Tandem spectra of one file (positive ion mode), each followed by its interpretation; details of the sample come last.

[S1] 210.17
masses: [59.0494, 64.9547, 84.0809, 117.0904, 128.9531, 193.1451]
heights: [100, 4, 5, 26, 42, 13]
No confident match or formula. tR 16.9 min.

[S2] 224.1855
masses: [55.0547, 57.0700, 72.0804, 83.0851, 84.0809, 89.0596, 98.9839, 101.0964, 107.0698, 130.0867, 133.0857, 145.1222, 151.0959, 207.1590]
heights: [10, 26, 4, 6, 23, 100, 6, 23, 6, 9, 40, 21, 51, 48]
Low-mass fragments fit 107.0698 C4H11O3+. tR 16.9 min.

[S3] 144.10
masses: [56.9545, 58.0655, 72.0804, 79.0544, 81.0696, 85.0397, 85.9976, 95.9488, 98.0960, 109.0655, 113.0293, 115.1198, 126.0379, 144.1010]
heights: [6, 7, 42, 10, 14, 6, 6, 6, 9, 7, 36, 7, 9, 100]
Low-mass fragments fit 98.0960 C6H12N+, 85.0397 C3H5N2O+, 81.0696 C6H9+, 72.0804 C4H10N+. tR 16.9 min.

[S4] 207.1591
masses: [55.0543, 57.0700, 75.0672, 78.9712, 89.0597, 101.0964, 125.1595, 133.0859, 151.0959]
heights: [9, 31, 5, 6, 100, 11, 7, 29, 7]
Low-mass fragments fit 133.0859 C6H13O3+, 101.0964 C6H13O+, 89.0597 C4H9O2+, 57.0700 C4H9+. Commonly read as 133.0859 (polyethylene glycol unit), 89.0597 (polyethylene glycol unit), though other structures fit. tR 16.9 min.

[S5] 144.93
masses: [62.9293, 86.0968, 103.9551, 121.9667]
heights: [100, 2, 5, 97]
Likely inorganic or metal-containing ion. (p = 0.80). tR 16.9 min.

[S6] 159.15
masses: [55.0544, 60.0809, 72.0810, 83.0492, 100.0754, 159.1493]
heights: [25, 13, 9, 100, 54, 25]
Low-mass fragments fit 100.0754 C5H10NO+, 72.0810 C4H10N+, 60.0809 C3H10N+, 55.0544 C4H7+. tR 17.0 min.

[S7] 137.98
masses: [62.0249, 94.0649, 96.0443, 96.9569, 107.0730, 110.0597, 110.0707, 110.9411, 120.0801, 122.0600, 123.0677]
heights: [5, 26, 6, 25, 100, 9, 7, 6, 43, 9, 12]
No confident match or formula. tR 17.0 min.

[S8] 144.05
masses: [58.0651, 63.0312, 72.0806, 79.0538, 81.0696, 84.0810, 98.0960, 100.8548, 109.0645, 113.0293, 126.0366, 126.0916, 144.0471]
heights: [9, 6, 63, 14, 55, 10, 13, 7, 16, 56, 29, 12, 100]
Unassigned. tR 17.0 min.

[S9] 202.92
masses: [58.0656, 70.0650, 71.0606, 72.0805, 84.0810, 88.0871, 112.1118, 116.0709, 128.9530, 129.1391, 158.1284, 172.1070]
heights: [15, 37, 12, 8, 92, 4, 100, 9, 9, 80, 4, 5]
Not annotated. tR 17.0 min.

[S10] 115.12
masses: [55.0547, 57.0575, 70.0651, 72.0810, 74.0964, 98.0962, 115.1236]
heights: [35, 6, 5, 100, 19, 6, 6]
Unknown. tR 17.1 min.

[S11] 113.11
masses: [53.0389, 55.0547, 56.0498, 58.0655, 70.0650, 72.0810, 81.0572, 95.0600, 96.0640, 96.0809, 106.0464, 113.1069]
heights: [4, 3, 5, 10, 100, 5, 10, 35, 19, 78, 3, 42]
No annotation. tR 17.1 min.

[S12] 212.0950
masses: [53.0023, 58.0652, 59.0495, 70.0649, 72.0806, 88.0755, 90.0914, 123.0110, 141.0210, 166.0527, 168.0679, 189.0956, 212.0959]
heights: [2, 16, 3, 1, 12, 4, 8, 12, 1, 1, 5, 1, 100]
Low-mass fragments fit 90.0914 C4H12NO+, 88.0755 C4H10NO+, 72.0806 C4H10N+, 59.0495 C3H7O+, 58.0652 C3H8N+. tR 17.1 min.

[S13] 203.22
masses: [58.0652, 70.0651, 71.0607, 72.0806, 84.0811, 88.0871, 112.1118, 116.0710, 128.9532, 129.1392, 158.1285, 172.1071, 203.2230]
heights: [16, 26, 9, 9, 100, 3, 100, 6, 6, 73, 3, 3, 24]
No annotation. tR 17.1 min.

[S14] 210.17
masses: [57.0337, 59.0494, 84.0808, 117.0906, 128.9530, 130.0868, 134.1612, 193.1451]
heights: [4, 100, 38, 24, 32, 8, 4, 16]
No annotation. tR 17.1 min.

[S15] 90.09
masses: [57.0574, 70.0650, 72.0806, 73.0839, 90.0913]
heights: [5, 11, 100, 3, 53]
Low-mass fragments fit 72.0806 C4H10N+. tR 17.2 min.

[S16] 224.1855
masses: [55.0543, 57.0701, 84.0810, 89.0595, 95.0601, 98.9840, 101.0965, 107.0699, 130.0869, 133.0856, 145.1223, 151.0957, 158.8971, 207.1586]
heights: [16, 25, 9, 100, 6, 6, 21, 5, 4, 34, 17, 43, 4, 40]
Low-mass fragments fit 107.0699 C4H11O3+, 95.0601 C5H7N2+. tR 17.2 min.

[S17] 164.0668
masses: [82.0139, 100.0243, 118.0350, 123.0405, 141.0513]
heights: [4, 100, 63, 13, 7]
Likely magnesium adduct ion: MgC6H10N3O+. (p = 0.56). tR 17.2 min.

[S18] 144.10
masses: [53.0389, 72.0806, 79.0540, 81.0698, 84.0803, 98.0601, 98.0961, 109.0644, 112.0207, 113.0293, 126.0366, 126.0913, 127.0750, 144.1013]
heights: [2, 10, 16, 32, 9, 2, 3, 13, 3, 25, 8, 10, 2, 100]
Low-mass fragments fit 127.0750 C7H11O2+, 126.0913 C7H12NO+, 98.0961 C6H12N+, 98.0601 C5H8NO+, 81.0698 C6H9+, 72.0806 C4H10N+. tR 17.2 min.

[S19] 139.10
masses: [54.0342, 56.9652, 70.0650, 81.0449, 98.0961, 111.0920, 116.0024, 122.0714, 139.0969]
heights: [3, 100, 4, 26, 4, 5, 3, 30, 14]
Low-mass fragments fit 111.0920 C6H11N2+. tR 17.2 min.

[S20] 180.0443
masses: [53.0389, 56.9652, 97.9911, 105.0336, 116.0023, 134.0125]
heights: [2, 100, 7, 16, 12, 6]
Likely calcium adduct ion: CaC6H10N3O+. (p = 0.90). tR 17.2 min.

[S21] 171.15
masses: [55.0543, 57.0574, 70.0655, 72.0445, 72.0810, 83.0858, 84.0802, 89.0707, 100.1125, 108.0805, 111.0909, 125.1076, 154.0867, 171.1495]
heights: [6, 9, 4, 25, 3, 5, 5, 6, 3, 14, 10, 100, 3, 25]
Low-mass fragments fit 125.1076 C7H13N2+, 89.0707 C3H9N2O+, 83.0858 C6H11+, 72.0445 C3H6NO+, 55.0543 C4H7+. tR 17.2 min.

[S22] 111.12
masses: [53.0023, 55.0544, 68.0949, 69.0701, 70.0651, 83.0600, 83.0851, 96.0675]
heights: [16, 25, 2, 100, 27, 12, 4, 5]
No confident match or formula. tR 17.3 min.

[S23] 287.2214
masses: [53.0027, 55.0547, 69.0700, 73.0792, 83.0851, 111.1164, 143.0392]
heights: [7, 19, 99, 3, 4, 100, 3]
Low-mass fragments fit 111.1164 C8H15+, 69.0700 C5H9+, 55.0547 C4H7+. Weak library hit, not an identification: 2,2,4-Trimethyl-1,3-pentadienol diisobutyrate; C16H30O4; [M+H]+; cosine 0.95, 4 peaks. tR 17.3 min.

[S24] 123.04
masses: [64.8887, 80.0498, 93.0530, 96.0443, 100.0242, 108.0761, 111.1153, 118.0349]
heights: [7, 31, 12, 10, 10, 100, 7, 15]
No annotation. tR 17.3 min.

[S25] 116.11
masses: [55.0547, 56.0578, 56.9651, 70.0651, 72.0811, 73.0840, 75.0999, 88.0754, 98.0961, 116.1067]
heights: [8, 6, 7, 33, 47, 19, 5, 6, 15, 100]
Unknown. tR 17.3 min.

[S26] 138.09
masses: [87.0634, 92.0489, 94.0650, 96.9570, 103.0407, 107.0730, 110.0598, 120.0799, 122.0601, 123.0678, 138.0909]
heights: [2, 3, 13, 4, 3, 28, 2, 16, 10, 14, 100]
Low-mass fragments fit 122.0601 C7H8NO+, 110.0598 C6H8NO+, 94.0650 C6H8N+. tR 17.3 min.

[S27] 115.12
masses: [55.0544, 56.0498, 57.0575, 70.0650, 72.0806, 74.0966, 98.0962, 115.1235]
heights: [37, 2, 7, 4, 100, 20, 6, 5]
Unknown. tR 17.3 min.

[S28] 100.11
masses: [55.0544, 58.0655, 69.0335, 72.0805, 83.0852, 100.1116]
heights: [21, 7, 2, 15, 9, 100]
Low-mass fragments fit 83.0852 C6H11+, 72.0805 C4H10N+. tR 17.3 min.

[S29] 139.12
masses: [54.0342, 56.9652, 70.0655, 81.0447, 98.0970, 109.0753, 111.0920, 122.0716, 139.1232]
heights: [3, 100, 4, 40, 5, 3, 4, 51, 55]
Unknown. tR 17.3 min.

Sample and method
Species: Homo sapiens
Acquired on: Q Exactive
Material: urine
Smoking: ExSmoker
Clinical group: resistant hypertension patients
Method: pHILIC, Q Exactive, positive mode MS/MS
Extract: chloroform/methanol/water (1:3:1)
Study: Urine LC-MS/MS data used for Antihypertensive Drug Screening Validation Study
